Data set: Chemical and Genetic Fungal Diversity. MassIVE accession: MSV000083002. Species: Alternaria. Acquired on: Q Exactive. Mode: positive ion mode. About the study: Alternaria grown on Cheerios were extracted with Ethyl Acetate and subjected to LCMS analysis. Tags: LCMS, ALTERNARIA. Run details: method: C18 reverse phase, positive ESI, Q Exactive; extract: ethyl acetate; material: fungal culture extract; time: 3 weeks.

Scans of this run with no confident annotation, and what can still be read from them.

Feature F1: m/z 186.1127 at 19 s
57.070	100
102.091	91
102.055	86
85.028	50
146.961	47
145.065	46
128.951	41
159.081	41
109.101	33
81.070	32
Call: C9H16NO3+; most likely C9H15NO3 as [M+H]+. No structure assigned.
Annotated peaks: 57.070 C4H9+ loss of C5H7NO3; 81.070 C6H9+ loss of C3H7NO3; 85.028 C4H5O2+ loss of C5H11NO; 102.055 C4H8NO2+ loss of C5H8O; 102.091 C5H12NO+ loss of C4H4O2; 109.101 C8H13+ loss of CH3NO3
Possible structures for C9H15NO3 [M+H]+ (probability): CC(=O)CC(=O)NC(=O)CC(C)C (in silico), p=0.07; 2-methyl-N-(3-oxobutanoyl)butanamide, CCC(C)C(=O)NC(=O)CC(C)=O, p=0.06; N-(3-oxobutanoyl)pentanamide, CCCCC(=O)NC(=O)CC(C)=O, p=0.04; other, p=0.83

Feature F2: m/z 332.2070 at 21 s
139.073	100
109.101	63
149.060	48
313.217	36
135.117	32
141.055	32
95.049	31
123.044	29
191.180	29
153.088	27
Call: Tentative composition C16H30NO6+. A better scan would help confirm this.
Annotated peaks: 95.049 C6H7O+; 109.101 C8H13+; 123.044 C7H7O2+; 135.117 C10H15+ loss of C6H15NO6; 141.055 C7H9O3+ loss of C9H21NO3; 149.060 C9H9O2+ loss of C7H21NO4; 191.180 C14H23+ loss of C2H7NO6

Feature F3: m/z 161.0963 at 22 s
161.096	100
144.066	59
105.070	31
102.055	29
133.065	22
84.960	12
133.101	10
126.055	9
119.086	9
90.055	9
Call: Tentative composition C11H13O+.

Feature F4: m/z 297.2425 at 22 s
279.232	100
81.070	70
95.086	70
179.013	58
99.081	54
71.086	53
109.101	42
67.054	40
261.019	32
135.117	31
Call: Tentatively the lipid FA 18:2;O (C18H32O3, [M+H]+).
Annotated peaks: 67.054 C5H7+; 71.086 C5H11+; 81.070 C6H9+; 95.086 C7H11+; 99.081 C6H11O+ loss of C12H22O2; 109.101 C8H13+ loss of C10H20O3; 135.117 C10H15+ loss of C8H18O3; 279.232 C18H31O2+ loss of H2O

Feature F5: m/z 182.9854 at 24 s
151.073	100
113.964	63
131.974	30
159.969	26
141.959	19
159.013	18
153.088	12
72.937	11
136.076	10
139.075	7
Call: Reads as iron adduct ion (FeC5H7N2O2+).

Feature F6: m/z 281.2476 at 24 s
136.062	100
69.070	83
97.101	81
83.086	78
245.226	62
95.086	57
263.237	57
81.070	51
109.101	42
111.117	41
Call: Ion formula C18H33O2+; adduct and structure open.
Annotated peaks: 69.070 C5H9+; 81.070 C6H9+; 83.086 C6H11+ loss of C12H22O2; 95.086 C7H11+ loss of C11H22O2; 97.101 C7H13+ loss of C11H20O2; 109.101 C8H13+ loss of C10H20O2; 111.117 C8H15+ loss of C10H18O2; 245.226 C18H29+ loss of 2 H2O; 263.237 C18H31O+ loss of H2O

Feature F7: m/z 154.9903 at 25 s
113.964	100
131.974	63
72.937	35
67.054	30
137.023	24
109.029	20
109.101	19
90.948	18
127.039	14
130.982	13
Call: Reads as iron adduct ion (FeC4H7N2O+).

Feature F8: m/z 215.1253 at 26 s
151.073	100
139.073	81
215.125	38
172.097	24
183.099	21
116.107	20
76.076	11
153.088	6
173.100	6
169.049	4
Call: Tentatively 2-N,4-N-bis(methoxymethyl)-1,3,5-triazine-2,4,6-triamine, COCNc1nc(N)nc(NCOC)n1 (C7H14N6O2, [M+H]+).
Annotated peaks: 76.076 C3H10NO+ loss of C4H5N5O; 183.099 C6H11N6O+ loss of CH4O; 215.125 precursor
Possible structures for C7H14N6O2 [M+H]+ (probability): 2-N,4-N-bis(methoxymethyl)-1,3,5-triazine-2,4,6-triamine, COCNc1nc(N)nc(NCOC)n1, p=0.67; 2-N,2-N-bis(methoxymethyl)-1,3,5-triazine-2,4,6-triamine, COCN(COC)c1nc(N)nc(N)n1, p=0.10; other, p=0.23

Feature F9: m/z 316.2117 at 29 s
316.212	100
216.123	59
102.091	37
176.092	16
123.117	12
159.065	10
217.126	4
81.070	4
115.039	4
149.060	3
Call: Tentatively COC(=O)CCC(=O)OCCN1C(C)(C)CC(O)CC1(C)C (C16H29NO5, [M+H]+).
Annotated peaks: 81.070 C6H9+; 102.091 C5H12NO+; 115.039 C5H7O3+; 123.117 C9H15+ loss of C7H15NO5; 149.060 C9H9O2+ loss of C7H21NO3; 159.065 C7H11O4+ loss of C9H19NO; 176.092 C7H14NO4+ loss of C9H16O; 216.123 C10H18NO4+ loss of C6H12O; 316.212 precursor
Possible structures for C16H29NO5 [M+H]+ (probability): COC(=O)CCC(=O)OCCN1C(C)(C)CC(O)CC1(C)C, p=0.63; C=C(CC(=O)OC)OOCCN1C(C)(C)CC(O)CC1(C)C, p=0.06; COC(=O)CCC(=O)OCCN1C(C)(C)CCC(O)C1(C)C, p=0.03; other, p=0.28

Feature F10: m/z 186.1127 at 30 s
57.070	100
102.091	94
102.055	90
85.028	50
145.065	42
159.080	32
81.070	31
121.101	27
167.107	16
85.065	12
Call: C9H16NO3+; most likely C9H15NO3 as [M+H]+. No structure assigned.
Annotated peaks: 57.070 C4H9+ loss of C5H7NO3; 81.070 C6H9+ loss of C3H7NO3; 85.028 C4H5O2+ loss of C5H11NO; 85.065 C5H9O+ loss of C4H7NO2; 102.055 C4H8NO2+ loss of C5H8O; 102.091 C5H12NO+ loss of C4H4O2
Possible structures for C9H15NO3 [M+H]+ (probability): CC(=O)CC(=O)NC(=O)CC(C)C (in silico), p=0.07; 2-methyl-N-(3-oxobutanoyl)butanamide, CCC(C)C(=O)NC(=O)CC(C)=O, p=0.06; N-(3-oxobutanoyl)pentanamide, CCCCC(=O)NC(=O)CC(C)=O, p=0.04; other, p=0.83

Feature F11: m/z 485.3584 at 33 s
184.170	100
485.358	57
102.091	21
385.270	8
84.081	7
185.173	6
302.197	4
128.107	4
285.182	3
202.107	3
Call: Tentative composition C26H49N2O6+.
Annotated peaks: 84.081 C5H10N+; 102.091 C5H12NO+; 184.170 C11H22NO+; 385.270 C20H37N2O5+ loss of C6H12O; 485.358 precursor
Possible structures for C26H48N2O6 [M+H]+ (probability): CC1(C)CC(O)CC(C)(C)N1CCOC(=O)CCC(=O)OCCN1C(C)(C)CC(O)CC1(C)C (in silico), p=0.16; other, p=0.84

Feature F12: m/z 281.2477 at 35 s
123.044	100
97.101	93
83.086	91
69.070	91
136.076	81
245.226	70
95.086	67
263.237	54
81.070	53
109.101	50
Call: Ion formula C18H33O2+; adduct and structure open. Likely class: Fatty Acyls.
Annotated peaks: 69.070 C5H9+; 81.070 C6H9+; 83.086 C6H11+ loss of C12H22O2; 95.086 C7H11+ loss of C11H22O2; 97.101 C7H13+ loss of C11H20O2; 109.101 C8H13+ loss of C10H20O2; 245.226 C18H29+ loss of 2 H2O; 263.237 C18H31O+ loss of H2O

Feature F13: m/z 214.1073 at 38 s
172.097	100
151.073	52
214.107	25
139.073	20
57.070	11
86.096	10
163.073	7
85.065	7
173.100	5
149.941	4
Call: C10H16NO4+; most likely C10H15NO4 as [M+H]+. No structure assigned.
Annotated peaks: 57.070 C4H9+ loss of C6H7NO4; 85.065 C5H9O+ loss of C5H7NO3; 86.096 C5H12N+ loss of C5H4O4; 172.097 C8H14NO3+ loss of C2H2O; 214.107 precursor

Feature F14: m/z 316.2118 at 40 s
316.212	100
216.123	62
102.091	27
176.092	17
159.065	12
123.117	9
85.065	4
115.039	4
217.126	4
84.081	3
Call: Tentatively COC(=O)CCC(=O)OCCN1C(C)(C)CC(O)CC1(C)C (C16H29NO5, [M+H]+).
Annotated peaks: 84.081 C5H10N+; 85.065 C5H9O+; 102.091 C5H12NO+; 115.039 C5H7O3+; 123.117 C9H15+ loss of C7H15NO5; 159.065 C7H11O4+ loss of C9H19NO; 176.092 C7H14NO4+ loss of C9H16O; 216.123 C10H18NO4+ loss of C6H12O; 316.212 precursor
Possible structures for C16H29NO5 [M+H]+ (probability): COC(=O)CCC(=O)OCCN1C(C)(C)CC(O)CC1(C)C, p=0.64; C=C(CC(=O)OC)OOCCN1C(C)(C)CC(O)CC1(C)C, p=0.06; COC(=O)CCC(=O)OCCN1C(C)(C)CCC(O)C1(C)C, p=0.03; other, p=0.27

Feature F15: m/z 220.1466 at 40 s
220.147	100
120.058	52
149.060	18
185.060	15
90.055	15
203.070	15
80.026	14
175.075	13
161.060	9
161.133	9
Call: C11H23ClNO+; most likely C11H22ClNO as [M+H]+. No structure assigned. A better scan would help confirm this.
Annotated peaks: 80.026 C2H7ClN+ loss of C9H16O; 120.058 C5H11ClN+ loss of C6H12O; 220.147 precursor
Possible structures for C11H22ClNO [M+H]+ (probability): CC1(C)CC(O)CC(C)(C)N1CCCl (in silico), p=0.15; other, p=0.85

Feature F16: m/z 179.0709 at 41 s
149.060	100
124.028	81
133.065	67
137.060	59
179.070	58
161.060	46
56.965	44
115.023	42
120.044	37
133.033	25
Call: C10H11O3+; most likely C10H10O3 as [M+H]+. No structure assigned.
Annotated peaks: 133.065 C9H9O+ loss of CH2O2; 137.060 C8H9O2+ loss of C2H2O; 149.060 C9H9O2+ loss of CH2O; 161.060 C10H9O2+ loss of H2O; 179.070 precursor

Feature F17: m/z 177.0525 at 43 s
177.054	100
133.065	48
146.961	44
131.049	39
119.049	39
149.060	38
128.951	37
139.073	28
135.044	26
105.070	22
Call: C10H9O3+; most likely C10H8O3 as [M+H]+. No structure assigned.

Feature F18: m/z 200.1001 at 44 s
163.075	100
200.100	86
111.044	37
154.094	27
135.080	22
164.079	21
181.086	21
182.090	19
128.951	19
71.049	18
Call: C10H15O4+; most likely C10H14O4 as [M+H]+. No structure assigned. What was isolated is the M+1 isotope of that ion.

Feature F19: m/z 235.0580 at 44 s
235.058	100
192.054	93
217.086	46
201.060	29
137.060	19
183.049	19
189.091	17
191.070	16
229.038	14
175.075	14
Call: Tentative composition C10H12NaO5+. Another ion of the same compound would help confirm this. Some main peaks are unassigned, so the spectrum may be mixed.

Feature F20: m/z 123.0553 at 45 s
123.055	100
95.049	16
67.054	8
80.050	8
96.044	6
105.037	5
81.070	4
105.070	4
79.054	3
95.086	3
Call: Ion formula C6H7N2O+; adduct and structure open.

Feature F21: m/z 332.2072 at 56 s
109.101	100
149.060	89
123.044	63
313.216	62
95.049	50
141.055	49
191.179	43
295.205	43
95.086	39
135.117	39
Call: C16H30NO6+; most likely C16H26O6 as [M+NH4]+. No structure assigned. A better scan would help confirm this.
Annotated peaks: 95.049 C6H7O+; 95.086 C7H11+; 109.101 C8H13+; 123.044 C7H7O2+; 135.117 C10H15+ loss of C6H15NO6; 141.055 C7H9O3+ loss of C9H21NO3; 149.060 C9H9O2+ loss of C7H21NO4; 191.179 C14H23+ loss of C2H7NO6

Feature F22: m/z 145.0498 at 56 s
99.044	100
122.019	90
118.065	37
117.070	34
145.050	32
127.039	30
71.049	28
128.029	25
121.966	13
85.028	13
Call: Ion formula C6H9O4+; adduct and structure open.

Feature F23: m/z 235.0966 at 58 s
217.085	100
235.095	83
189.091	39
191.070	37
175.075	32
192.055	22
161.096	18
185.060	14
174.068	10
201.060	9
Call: Precursor loses CH2O2 to 189.091, C2H4O2 to 175.075, C2H2O3 to 161.096. No formula scored well. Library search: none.

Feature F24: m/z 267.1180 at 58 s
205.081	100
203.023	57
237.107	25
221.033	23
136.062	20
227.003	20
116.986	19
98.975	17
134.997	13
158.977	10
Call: Tentative composition C8H16N6NaO3+. A better scan would help confirm this.

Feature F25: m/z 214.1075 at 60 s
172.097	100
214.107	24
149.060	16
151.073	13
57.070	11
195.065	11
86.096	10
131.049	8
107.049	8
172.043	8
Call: C10H16NO4+; most likely C10H15NO4 as [M+H]+. No structure assigned.
Annotated peaks: 57.070 C4H9+ loss of C6H7NO4; 86.096 C5H12N+ loss of C5H4O4; 107.049 C7H7O+ loss of C3H9NO3; 131.049 C9H7O+ loss of CH9NO3; 149.060 C9H9O2+ loss of CH7NO2; 172.097 C8H14NO3+ loss of C2H2O; 214.107 precursor

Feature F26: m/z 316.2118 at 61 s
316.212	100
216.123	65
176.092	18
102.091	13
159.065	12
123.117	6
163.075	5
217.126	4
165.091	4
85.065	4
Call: Tentatively COC(=O)CCC(=O)OCCN1C(C)(C)CC(O)CC1(C)C (C16H29NO5, [M+H]+).
Annotated peaks: 85.065 C5H9O+; 102.091 C5H12NO+; 123.117 C9H15+ loss of C7H15NO5; 159.065 C7H11O4+ loss of C9H19NO; 163.075 C10H11O2+ loss of C6H19NO3; 165.091 C10H13O2+ loss of C6H17NO3; 176.092 C7H14NO4+ loss of C9H16O; 216.123 C10H18NO4+ loss of C6H12O; 316.212 precursor
Possible structures for C16H29NO5 [M+H]+ (probability): COC(=O)CCC(=O)OCCN1C(C)(C)CC(O)CC1(C)C, p=0.64; C=C(CC(=O)OC)OOCCN1C(C)(C)CC(O)CC1(C)C, p=0.06; COC(=O)CCC(=O)OCCN1C(C)(C)CCC(O)C1(C)C, p=0.03; other, p=0.27

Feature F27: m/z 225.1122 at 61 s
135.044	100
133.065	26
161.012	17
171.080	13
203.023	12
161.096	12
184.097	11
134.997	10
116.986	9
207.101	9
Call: C12H17O4+; most likely C12H16O4 as [M+H]+. No structure assigned. A better scan would help confirm this.
Annotated peaks: 133.065 C9H9O+ loss of C3H8O3; 135.044 C8H7O2+ loss of C4H10O2; 161.096 C11H13O+ loss of CH2O2 + H2O; 171.080 C12H11O+ loss of 3 H2O; 207.101 C12H15O3+ loss of H2O

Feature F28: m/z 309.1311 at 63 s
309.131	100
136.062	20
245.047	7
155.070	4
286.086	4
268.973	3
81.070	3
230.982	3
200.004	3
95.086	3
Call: Tentative composition C14H22NaO6+. Another ion of the same compound would help confirm this.

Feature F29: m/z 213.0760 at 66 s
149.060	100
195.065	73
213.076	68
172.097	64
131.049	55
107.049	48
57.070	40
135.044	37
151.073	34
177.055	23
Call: C10H13O5+; most likely C10H12O5 as [M+H]+. No structure assigned.
Annotated peaks: 57.070 C4H9+ loss of C6H4O5; 107.049 C7H7O+ loss of C3H6O4; 131.049 C9H7O+ loss of CH6O4; 135.044 C8H7O2+ loss of C2H6O3; 149.060 C9H9O2+ loss of CH2O2 + H2O; 177.055 C10H9O3+ loss of 2 H2O; 195.065 C10H11O4+ loss of H2O; 213.076 precursor

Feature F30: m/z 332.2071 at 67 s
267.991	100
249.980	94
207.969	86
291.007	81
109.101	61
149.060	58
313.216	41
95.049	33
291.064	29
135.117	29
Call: Ion formula C16H30NO6+; adduct and structure open. A better scan would help confirm this. Some main peaks are unassigned, so the spectrum may be mixed.

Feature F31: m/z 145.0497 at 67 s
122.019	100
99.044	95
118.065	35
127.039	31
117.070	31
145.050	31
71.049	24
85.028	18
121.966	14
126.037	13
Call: Ion formula C6H9O4+; adduct and structure open.

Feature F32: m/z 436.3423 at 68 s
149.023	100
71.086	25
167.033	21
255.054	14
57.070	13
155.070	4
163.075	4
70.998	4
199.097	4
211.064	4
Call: C26H46NO4+; most likely C26H42O4 as [M+NH4]+. No structure assigned.
Annotated peaks: 57.070 C4H9+; 71.086 C5H11+; 149.023 C8H5O3+; 155.070 C8H11O3+; 163.075 C10H11O2+; 167.033 C8H7O4+
Possible structures for C26H42O4 [M+NH4]+ (probability): Dinonyl phthalate, CCCCCCCCCOC(=O)c1ccccc1C(=O)OCCCCCCCCC, p=0.11; Octyl decyl phthalate, CCCCCCCCCCOC(=O)c1ccccc1C(=O)OCCCCCCCC, p=0.05; 1-O-heptyl 2-O-undecyl benzene-1,2-dicarboxylate, CCCCCCCCCCCOC(=O)c1ccccc1C(=O)OCCCCCCC, p=0.04; bis(2-ethylheptyl) benzene-1,2-dicarboxylate, CCCCCC(CC)COC(=O)c1ccccc1C(=O)OCC(CC)CCCCC, p=0.03; other, p=0.77

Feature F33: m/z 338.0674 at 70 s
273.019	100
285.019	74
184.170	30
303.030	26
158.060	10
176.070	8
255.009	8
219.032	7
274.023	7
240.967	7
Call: C12H18Cl2N3O4+; most likely C12H14Cl2N2O4 as [M+NH4]+. No structure assigned.
Annotated peaks: 158.060 C10H8NO+ loss of C2H10Cl2N2O3; 176.070 C10H10NO2+ loss of C2H8Cl2N2O2; 219.032 C11H8ClN2O+ loss of CH10ClNO3; 255.009 C11H9Cl2N2O+ loss of CH9NO3; 273.019 C11H11Cl2N2O2+ loss of CH7NO2; 285.019 C12H11Cl2N2O2+ loss of 2 H2O + NH3; 303.030 C12H13Cl2N2O3+ loss of H2O + NH3
Possible structures for C12H14Cl2N2O4 [M+NH4]+ (probability): NC(=O)c1ccc(C(O)C(CO)NC(=O)C(Cl)Cl)cc1, p=0.18; O=CNc1ccc(C(O)C(CO)NC(=O)C(Cl)Cl)cc1 (in silico), p=0.12; other, p=0.70

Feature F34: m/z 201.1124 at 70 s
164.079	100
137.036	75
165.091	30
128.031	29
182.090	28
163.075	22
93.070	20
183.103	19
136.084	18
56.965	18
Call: Tentative composition C10H17O4+.
